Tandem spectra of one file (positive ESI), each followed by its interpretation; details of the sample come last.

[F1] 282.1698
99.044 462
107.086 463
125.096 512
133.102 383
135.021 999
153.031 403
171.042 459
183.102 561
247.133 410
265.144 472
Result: C15H24NO4+; most likely C15H20O4 as [M+NH4]+. No structure assigned. Estimated probability 0.97. Observed at 3.5 min.
Peak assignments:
  265.144 = C15H21O4+ (loss of NH3)
  247.133 = C15H19O3+ (loss of H2O + NH3)
  183.102 = C10H15O3+ (loss of C5H9NO)
  133.102 = C10H13+
  125.096 = C8H13O+
  107.086 = C8H11+
  99.044 = C5H7O2+

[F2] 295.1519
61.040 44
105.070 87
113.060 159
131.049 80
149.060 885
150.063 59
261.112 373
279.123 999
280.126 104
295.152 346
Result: The ion is C14H24NaO5+. This ion alone may not settle the call. Observed at 3.5 min.

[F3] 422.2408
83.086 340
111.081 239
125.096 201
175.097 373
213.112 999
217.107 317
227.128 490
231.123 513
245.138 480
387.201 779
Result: Ion formula probably C19H36NO9+. Observed at 3.6 min.
Peak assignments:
  387.201 = C19H31O8+ (loss of H2O + NH3)
  245.138 = C12H21O5+
  231.123 = C11H19O5+
  227.128 = C12H19O4+
  217.107 = C10H17O5+
  213.112 = C11H17O4+
  175.097 = C8H15O4+
  125.096 = C8H13O+
  111.081 = C7H11O+
  83.086 = C6H11+

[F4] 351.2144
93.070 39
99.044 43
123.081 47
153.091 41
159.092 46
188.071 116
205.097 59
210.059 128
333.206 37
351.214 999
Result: C18H32NaO5+; most likely C18H32O5 as [M+Na]+. No structure assigned. This scan alone may not settle the call. Estimated probability 0.81. Observed at 3.5 min.
Peak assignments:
  351.214 = precursor
  153.091 = C9H13O2+
  123.081 = C8H11O+
  99.044 = C5H7O2+
  93.070 = C7H9+

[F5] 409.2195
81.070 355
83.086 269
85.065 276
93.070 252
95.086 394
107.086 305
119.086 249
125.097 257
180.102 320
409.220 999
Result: Ion formula probably C20H34NaO7+. This spectrum alone may not be enough to confirm it. Estimated probability 0.51. Observed at 3.6 min.
Peak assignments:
  409.220 = precursor
  125.097 = C8H13O+
  119.086 = C9H11+
  107.086 = C8H11+
  95.086 = C7H11+
  93.070 = C7H9+
  85.065 = C5H9O+
  83.086 = C6H11+
  81.070 = C6H9+

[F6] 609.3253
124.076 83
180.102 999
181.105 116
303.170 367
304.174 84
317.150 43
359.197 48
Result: C33H45N4O7+; most likely C33H44N4O7 as [M+H]+. No structure assigned. Estimated probability 0.87. Observed at 3.6 min.
Peak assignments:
  359.197 = C20H27N2O4+
  317.150 = C17H21N2O4+
  303.170 = C17H23N2O3+
  180.102 = C10H14NO2+
  124.076 = C7H10NO+
Ranked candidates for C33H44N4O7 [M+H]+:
  30% CCC1=C(C)C(Cc2[nH]c(Cc3[nH]c(CC4NC(=O)C(C)=C4CCO)c(C)c3CCC(=O)O)c(CCC(=O)O)c2C)NC1=O
  4% CC=C1C(=O)NC(Cc2[nH]c(Cc3[nH]c(=CC4NC(=O)C(C)C4CC)c(=CO)c3CCC(=O)O)c(CCC(=O)O)c2C)C1C
  4% CCC1C(=O)NC(Cc2[nH]c(Cc3[nH]c(C=C4NC(=O)C(C)C4CC)c(C)c3CCC(=O)O)c(CCC(=O)O)c2C)C1=CO
  62% other

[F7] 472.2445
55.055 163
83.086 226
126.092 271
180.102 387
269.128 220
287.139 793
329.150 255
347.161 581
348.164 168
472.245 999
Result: Ion formula probably C25H34N3O6+. Estimated probability 0.59. Observed at 3.6 min.
Peak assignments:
  472.245 = precursor
  347.161 = C18H23N2O5+
  329.150 = C18H21N2O4+
  287.139 = C16H19N2O3+
  269.128 = C16H17N2O2+
  180.102 = C10H14NO2+
  126.092 = C7H12NO+
  83.086 = C6H11+
  55.055 = C4H7+

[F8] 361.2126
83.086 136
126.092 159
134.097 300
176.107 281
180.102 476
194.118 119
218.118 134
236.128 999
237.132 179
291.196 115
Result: Ion formula probably C20H29N2O4+. This scan alone may not settle the call. Estimated probability 0.70. Observed at 3.6 min.
Peak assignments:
  291.196 = C18H27O3+ (loss of C2H2N2O)
  236.128 = C13H18NO3+
  218.118 = C13H16NO2+
  194.118 = C11H16NO2+
  180.102 = C10H14NO2+
  176.107 = C11H14NO+
  134.097 = C9H12N+
  126.092 = C7H12NO+
  83.086 = C6H11+

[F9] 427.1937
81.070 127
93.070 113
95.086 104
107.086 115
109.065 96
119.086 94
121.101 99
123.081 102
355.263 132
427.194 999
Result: Ion formula probably C19H32NaO9+. This scan alone may not settle the call. Estimated probability 0.69. Observed at 3.6 min.
Peak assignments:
  427.194 = precursor
  123.081 = C8H11O+
  121.101 = C9H13+
  119.086 = C9H11+
  109.065 = C7H9O+
  107.086 = C8H11+
  95.086 = C7H11+
  93.070 = C7H9+
  81.070 = C6H9+

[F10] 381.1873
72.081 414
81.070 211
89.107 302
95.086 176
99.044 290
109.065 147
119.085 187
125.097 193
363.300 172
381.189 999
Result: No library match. Candidate ion formulas, none certain: C15H29N2O9+ (score 0.31, explains 91%). By mass alone: 125.097 C8H13O+, 119.085 C9H11+, 109.065 C7H9O+, 99.044 C5H7O2+, 95.086 C7H11+, 89.107 C4H13N2+, 81.070 C6H9+, 72.081 C4H10N+. Observed at 3.6 min.

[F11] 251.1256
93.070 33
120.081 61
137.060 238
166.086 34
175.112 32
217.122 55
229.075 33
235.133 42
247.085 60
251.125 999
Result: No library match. Formula: undetermined. By mass alone: 120.081 C8H10N+, 93.070 C7H9+. Possible markers: 120.081 (phenylalanine immonium). Observed at 3.6 min.

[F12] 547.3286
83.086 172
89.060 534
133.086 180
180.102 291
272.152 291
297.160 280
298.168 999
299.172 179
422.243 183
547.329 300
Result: Ion formula probably C32H43N4O4+. This scan alone may not settle the call. Estimated probability 0.74. Observed at 3.6 min.
Peak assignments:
  547.329 = precursor
  422.243 = C25H32N3O3+
  298.168 = C18H22N2O2+•
  297.160 = C18H21N2O2+
  272.152 = C16H20N2O2+•
  180.102 = C10H14NO2+
  83.086 = C6H11+

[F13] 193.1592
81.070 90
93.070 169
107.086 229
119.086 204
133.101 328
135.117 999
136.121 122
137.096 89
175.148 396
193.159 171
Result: C13H21O+; most likely C13H20O as [M+H]+. No structure assigned. Estimated probability 0.78. Observed at 3.7 min.
Peak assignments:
  193.159 = precursor
  175.148 = C13H19+ (loss of H2O)
  137.096 = C9H13O+ (loss of C4H8)
  135.117 = C10H15+ (loss of C3H6O)
  133.101 = C10H13+ (loss of C3H8O)
  119.086 = C9H11+ (loss of C4H10O)
  107.086 = C8H11+ (loss of C5H10O)
  93.070 = C7H9+
  81.070 = C6H9+
Ranked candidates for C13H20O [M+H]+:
  5% Ionone, CC(=O)C=CC1C(C)=CCCC1(C)C
  5% 1-(3-methyl-6-prop-1-en-2-ylcyclohex-2-en-1-yl)propan-2-one, C=C(C)C1CCC(C)=CC1CC(C)=O
  4% pseudoionone, CC(=O)C=CC=C(C)CCC=C(C)C
  86% other

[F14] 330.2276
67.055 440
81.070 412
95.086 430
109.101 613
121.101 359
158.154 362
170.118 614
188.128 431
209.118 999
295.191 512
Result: The ion is C17H32NO5+. Estimated probability 0.97. Observed at 3.7 min.
Peak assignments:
  295.191 = C17H27O4+ (loss of H2O + NH3)
  188.128 = C9H18NO3+
  170.118 = C9H16NO2+
  158.154 = C9H20NO+
  121.101 = C9H13+
  109.101 = C8H13+
  95.086 = C7H11+
  81.070 = C6H9+
  67.055 = C5H7+

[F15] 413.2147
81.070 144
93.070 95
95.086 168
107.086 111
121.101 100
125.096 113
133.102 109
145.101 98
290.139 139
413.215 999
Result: C19H34NaO8+; most likely C19H34O8 as [M+Na]+. No structure assigned. This scan alone may not settle the call. Estimated probability 0.76. Observed at 3.7 min.
Peak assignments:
  413.215 = precursor
  145.101 = C11H13+
  133.102 = C10H13+
  125.096 = C8H13O+
  121.101 = C9H13+
  107.086 = C8H11+
  95.086 = C7H11+
  93.070 = C7H9+
  81.070 = C6H9+
